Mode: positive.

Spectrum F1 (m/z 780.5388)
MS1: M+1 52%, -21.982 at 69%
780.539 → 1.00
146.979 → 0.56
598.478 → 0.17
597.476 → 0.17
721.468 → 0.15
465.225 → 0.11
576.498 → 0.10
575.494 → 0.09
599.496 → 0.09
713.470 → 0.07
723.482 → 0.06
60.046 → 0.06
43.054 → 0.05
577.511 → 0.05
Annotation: The ion is C42H80NNaO8P+. Likely class: Glycerophospholipids. Retention time: 1247 s. Energy setting: 20.
Annotated peaks: 780.539: C42H80NNaO8P+ precursor | 723.482: C39H73NaO8P+ | 721.468: C39H71NaO8P+ | 60.046: C2H6NO+ | 43.054: C3H7+

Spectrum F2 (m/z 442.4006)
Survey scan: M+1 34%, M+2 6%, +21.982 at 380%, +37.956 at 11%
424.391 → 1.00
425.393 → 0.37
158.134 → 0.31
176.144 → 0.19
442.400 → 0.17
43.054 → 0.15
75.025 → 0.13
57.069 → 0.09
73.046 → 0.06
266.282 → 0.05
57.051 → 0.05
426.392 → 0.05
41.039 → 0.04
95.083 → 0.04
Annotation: Neutral losses: H2O to 424.391. Low-mass fragments fit 57.069 C4H9+, 43.054 C3H7+. No formula scored well. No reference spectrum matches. Retention time: 1247 s. Energy setting: 20.

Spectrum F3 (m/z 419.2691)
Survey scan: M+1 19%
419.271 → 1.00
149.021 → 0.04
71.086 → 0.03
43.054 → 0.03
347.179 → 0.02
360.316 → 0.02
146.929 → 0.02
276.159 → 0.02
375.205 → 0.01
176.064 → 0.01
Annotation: Low-mass fragments fit 71.086 C5H11+, 43.054 C3H7+. No formula scored well. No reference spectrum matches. Retention time: 1247 s. Energy setting: 20.

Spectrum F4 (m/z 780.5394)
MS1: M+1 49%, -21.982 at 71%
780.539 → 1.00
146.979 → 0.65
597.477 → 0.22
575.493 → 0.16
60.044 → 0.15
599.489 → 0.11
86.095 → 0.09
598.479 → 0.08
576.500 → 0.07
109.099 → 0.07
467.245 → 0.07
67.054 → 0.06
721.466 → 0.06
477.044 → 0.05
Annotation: The ion is C42H80NNaO8P+. Likely class: Glycerophospholipids. A better scan would help confirm this. Retention time: 1247 s. Energy setting: 20.
Annotated peaks: 780.539: C42H80NNaO8P+ precursor | 721.466: C39H71NaO8P+ | 86.095: C5H12N+ | 67.054: C5H7+ | 60.044: C2H6NO+

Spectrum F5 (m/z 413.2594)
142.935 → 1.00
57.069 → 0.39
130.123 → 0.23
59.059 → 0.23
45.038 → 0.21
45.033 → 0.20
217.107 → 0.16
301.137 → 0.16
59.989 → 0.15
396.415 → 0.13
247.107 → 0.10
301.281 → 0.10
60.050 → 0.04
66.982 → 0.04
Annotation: Low-mass fragments fit 59.059 C2H7N2+, 57.069 C4H9+, 45.033 C2H5O+. No formula scored well. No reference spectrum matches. The spectrum may be mixed. Retention time: 1247 s. Energy setting: 20.

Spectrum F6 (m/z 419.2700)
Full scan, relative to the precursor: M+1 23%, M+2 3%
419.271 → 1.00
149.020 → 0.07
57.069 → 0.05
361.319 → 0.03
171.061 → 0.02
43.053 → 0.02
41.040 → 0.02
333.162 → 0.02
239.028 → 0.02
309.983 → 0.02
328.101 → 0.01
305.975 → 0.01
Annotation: Low-mass fragments fit 57.069 C4H9+, 43.053 C3H7+, 41.040 C3H5+. No formula scored well. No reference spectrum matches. Retention time: 1248 s. Energy setting: 20.

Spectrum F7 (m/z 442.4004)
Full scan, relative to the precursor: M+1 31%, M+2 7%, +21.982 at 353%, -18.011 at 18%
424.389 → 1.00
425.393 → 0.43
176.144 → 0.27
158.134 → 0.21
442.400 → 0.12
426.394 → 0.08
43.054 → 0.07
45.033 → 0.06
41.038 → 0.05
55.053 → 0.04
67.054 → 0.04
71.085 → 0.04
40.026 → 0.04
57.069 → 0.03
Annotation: Neutral losses: H2O to 424.389. Low-mass fragments fit 45.033 C2H5O+, 43.054 C3H7+. No formula scored well. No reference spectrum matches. Retention time: 1248 s. Energy setting: 20.

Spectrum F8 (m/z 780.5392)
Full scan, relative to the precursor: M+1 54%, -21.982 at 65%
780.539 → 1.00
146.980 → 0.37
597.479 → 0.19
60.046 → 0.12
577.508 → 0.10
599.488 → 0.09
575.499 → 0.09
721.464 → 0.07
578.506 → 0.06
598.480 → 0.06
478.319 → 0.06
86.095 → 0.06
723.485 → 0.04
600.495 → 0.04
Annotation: A weak lead: PC 34:2, C42H80NO8P, [M+Na]+. A better scan would help confirm this. Retention time: 1248 s. Energy setting: 20.
Annotated peaks: 780.539: C42H80NNaO8P+ precursor | 723.485: C39H73NaO8P+ | 146.980: C2H5NaO4P+ | 86.095: C5H12N+ | 60.046: C2H6NO+

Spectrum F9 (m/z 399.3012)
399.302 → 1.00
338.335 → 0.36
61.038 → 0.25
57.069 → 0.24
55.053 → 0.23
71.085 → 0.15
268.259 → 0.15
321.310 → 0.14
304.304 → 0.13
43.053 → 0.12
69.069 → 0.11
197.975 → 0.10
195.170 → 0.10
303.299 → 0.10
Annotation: Low-mass fragments fit 71.085 C5H11+, 69.069 C5H9+, 57.069 C4H9+, 55.053 C4H7+, 43.053 C3H7+. No formula scored well. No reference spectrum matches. Retention time: 1248 s. Energy setting: 20.

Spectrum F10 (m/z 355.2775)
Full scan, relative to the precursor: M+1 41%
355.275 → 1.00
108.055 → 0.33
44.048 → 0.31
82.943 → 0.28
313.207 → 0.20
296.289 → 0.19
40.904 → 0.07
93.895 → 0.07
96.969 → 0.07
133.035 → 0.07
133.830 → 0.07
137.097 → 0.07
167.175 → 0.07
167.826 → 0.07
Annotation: Low-mass fragments fit 137.097 C9H13O+, 44.048 C2H6N+. No formula scored well. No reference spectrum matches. Retention time: 1248 s. Energy setting: 20.

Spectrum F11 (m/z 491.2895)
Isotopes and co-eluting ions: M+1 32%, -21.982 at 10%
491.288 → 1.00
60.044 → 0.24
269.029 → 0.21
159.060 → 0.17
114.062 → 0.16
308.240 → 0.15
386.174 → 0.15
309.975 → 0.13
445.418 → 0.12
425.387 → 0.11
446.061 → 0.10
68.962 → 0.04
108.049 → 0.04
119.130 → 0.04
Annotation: Low-mass fragments fit 119.130 C4H15N4+, 60.044 C2H6NO+. No formula scored well. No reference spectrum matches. Retention time: 1248 s. Energy setting: 20.

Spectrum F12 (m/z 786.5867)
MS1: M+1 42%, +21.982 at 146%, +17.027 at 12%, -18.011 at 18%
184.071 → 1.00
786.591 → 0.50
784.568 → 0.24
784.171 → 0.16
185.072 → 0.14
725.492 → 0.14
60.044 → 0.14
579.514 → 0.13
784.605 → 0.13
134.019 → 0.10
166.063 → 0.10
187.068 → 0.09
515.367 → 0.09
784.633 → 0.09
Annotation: The ion is C44H85NO8P+. A better scan would help confirm this. Retention time: 1248 s. Energy setting: 20.
Annotated peaks: 786.591: C44H85NO8P+ precursor | 579.514: C33H72O5P+ | 515.367: C25H56O8P+ | 184.071: C5H15NO4P+ | 60.044: C2H6NO+

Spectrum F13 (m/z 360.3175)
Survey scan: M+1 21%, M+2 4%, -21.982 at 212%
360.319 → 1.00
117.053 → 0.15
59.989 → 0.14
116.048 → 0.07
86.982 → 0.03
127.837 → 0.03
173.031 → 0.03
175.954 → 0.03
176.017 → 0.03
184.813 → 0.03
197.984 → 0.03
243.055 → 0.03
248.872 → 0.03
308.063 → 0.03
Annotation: The ion is C22H43NNaO+. Another ion of the same compound would help confirm this. Retention time: 1249 s. Energy setting: 20.

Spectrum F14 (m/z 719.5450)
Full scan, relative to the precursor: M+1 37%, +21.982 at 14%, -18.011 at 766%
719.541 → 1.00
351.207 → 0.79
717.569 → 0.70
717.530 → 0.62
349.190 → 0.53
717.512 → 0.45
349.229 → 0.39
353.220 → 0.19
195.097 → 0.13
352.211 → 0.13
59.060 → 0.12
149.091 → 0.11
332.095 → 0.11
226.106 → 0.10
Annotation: Low-mass fragments fit 59.060 C2H7N2+. No formula scored well. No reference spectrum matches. Retention time: 1249 s. Energy setting: 20.

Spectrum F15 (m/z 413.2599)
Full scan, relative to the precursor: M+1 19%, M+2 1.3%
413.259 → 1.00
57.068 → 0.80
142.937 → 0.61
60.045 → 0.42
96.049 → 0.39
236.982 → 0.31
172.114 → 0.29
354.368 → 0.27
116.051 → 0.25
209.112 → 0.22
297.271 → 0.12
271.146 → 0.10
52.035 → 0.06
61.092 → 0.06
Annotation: Low-mass fragments fit 60.045 C2H6NO+, 57.068 C4H9+. No formula scored well. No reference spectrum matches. Retention time: 1249 s. Energy setting: 20.

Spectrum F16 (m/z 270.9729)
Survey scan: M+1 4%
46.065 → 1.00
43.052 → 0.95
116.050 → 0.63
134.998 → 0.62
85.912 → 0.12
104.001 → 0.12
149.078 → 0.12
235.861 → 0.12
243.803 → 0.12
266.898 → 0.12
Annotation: Low-mass fragments fit 46.065 C2H8N+, 43.052 C3H7+. Ranked ion formulas (unconfirmed): C10H8ClN2OS2+ (69% of fragment height). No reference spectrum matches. Retention time: 1249 s. Energy setting: 20.

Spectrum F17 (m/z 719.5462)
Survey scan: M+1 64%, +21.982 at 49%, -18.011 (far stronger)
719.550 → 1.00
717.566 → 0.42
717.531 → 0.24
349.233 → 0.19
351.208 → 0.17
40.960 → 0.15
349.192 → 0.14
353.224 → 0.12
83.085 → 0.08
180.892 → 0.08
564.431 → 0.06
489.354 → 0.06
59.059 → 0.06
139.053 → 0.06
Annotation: Low-mass fragments fit 83.085 C6H11+, 59.059 C2H7N2+. No formula scored well. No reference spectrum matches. Retention time: 1249 s. Energy setting: 20.

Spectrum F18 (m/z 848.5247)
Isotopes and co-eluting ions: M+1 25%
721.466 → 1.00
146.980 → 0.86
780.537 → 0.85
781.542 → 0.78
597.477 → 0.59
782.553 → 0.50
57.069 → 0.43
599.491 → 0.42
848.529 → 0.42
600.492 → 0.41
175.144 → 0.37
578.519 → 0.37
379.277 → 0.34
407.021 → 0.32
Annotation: Low-mass fragments fit 57.069 C4H9+. No formula scored well. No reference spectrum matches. Retention time: 1249 s. Energy setting: 20.

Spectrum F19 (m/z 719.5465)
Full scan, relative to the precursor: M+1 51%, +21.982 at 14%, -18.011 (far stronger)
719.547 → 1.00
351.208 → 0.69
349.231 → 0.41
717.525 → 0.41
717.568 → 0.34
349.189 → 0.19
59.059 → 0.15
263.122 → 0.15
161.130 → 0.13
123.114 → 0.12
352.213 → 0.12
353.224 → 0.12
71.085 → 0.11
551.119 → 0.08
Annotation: Low-mass fragments fit 71.085 C5H11+, 59.059 C2H7N2+. No formula scored well. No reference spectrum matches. Retention time: 1250 s. Energy setting: 20.

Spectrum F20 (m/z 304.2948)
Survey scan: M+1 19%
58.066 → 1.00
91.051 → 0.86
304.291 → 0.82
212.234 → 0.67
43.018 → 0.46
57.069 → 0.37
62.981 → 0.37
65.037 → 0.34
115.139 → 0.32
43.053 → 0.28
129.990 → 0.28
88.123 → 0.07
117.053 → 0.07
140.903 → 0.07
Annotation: Low-mass fragments fit 58.066 C3H8N+, 57.069 C4H9+, 43.053 C3H7+, 43.018 C2H3O+. Ranked ion formulas (unconfirmed): C16H38N3O2+ (57% of fragment height). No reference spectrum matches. Retention time: 1250 s. Energy setting: 20.

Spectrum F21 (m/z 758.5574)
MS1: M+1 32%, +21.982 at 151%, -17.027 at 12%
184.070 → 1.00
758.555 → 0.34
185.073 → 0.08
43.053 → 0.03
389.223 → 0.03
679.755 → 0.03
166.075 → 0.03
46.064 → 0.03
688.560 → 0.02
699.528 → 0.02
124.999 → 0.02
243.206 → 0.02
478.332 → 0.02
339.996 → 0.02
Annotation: A weak lead: PC 34:2, C42H80NO8P, [M+H]+. Retention time: 1251 s. Energy setting: 20.
Annotated peaks: 184.070: C5H15NO4P+

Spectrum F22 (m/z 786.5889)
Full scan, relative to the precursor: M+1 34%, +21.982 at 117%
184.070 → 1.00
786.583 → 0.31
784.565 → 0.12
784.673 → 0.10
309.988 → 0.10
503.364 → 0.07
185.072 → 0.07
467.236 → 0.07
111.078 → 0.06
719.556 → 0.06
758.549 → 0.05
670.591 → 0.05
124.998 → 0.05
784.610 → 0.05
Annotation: A weak lead: PC 36:2, C44H85NO8P, [M]+. Retention time: 1251 s. Energy setting: 20.
Annotated peaks: 719.556: C40H80O8P+ | 184.070: C5H15NO4P+ | 124.998: C2H6O4P+

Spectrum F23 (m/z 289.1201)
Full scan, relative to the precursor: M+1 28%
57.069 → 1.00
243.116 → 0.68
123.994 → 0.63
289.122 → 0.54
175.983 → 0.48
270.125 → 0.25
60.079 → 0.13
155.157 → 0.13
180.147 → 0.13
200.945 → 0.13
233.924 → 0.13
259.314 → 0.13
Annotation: Neutral losses: CH2O2 to 243.116. Low-mass fragments fit 60.079 C3H10N+, 57.069 C4H9+. No formula scored well. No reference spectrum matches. Retention time: 1251 s. Energy setting: 20.

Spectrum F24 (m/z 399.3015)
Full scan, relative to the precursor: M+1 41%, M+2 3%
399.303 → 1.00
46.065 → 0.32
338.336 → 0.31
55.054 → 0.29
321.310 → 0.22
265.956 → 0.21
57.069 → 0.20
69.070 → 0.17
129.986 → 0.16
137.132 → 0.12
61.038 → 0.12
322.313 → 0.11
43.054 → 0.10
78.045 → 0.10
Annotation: Low-mass fragments fit 69.070 C5H9+, 57.069 C4H9+, 55.054 C4H7+, 46.065 C2H8N+, 43.054 C3H7+. No formula scored well. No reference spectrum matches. Retention time: 1251 s. Energy setting: 20.

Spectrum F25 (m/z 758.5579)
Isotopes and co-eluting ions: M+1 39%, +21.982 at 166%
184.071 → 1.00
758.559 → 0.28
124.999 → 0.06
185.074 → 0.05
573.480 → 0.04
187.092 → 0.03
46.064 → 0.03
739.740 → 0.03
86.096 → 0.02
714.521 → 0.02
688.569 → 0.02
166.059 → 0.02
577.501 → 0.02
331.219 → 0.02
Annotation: A weak lead: PC 34:2, C42H80NO8P, [M+H]+. Retention time: 1251 s. Energy setting: 20.
Annotated peaks: 758.559: C42H81NO8P+ precursor | 184.071: C5H15NO4P+ | 124.999: C2H6O4P+

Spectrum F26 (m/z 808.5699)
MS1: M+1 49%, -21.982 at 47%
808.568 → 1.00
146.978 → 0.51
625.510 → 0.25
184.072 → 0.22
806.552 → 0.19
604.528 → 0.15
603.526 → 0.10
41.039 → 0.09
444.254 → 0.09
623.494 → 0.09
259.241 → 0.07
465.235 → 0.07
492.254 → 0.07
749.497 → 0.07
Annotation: Neutral losses: C3H9N to 749.497. Low-mass fragments fit 41.039 C3H5+. No formula scored well. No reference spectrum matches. Retention time: 1251 s. Energy setting: 20.

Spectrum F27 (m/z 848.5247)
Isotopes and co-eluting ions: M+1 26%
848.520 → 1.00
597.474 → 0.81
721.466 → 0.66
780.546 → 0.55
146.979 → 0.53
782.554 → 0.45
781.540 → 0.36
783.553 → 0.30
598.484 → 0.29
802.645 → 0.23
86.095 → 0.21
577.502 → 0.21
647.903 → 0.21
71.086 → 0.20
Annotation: Low-mass fragments fit 86.095 C5H12N+, 71.086 C5H11+. No formula scored well. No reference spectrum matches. Retention time: 1252 s. Energy setting: 20.

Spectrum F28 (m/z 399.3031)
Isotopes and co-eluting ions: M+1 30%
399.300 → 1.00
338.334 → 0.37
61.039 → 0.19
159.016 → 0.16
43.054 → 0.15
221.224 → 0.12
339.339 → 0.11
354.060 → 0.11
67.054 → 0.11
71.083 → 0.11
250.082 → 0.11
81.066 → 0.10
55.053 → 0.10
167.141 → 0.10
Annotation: Low-mass fragments fit 55.053 C4H7+, 43.054 C3H7+. No formula scored well. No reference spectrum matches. Retention time: 1252 s. Energy setting: 20.

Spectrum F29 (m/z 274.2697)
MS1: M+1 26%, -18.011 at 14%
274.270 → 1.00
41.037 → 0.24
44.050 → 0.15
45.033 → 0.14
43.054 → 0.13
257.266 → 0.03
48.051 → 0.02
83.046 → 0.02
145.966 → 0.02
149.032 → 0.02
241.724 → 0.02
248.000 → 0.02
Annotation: The ion is C16H36NO2+. A better scan would help confirm this. Retention time: 1252 s. Energy setting: 20.
Annotated peaks: 274.270: C16H36NO2+ precursor | 45.033: C2H5O+ | 43.054: C3H7+ | 41.037: C3H5+

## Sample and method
Organism: Homo sapiens
Mass spectrometer: Bruker TIMS tof MS
Run details: material: urine; extract: untreated raw urine; sample source: Urine; chromatography: Reversed phase; Bruker Intensity Solo 1.8 C18-2 (2.1 × 100 mm 1.8 μm 90 Å); factor: Metabolite peak Area
Title: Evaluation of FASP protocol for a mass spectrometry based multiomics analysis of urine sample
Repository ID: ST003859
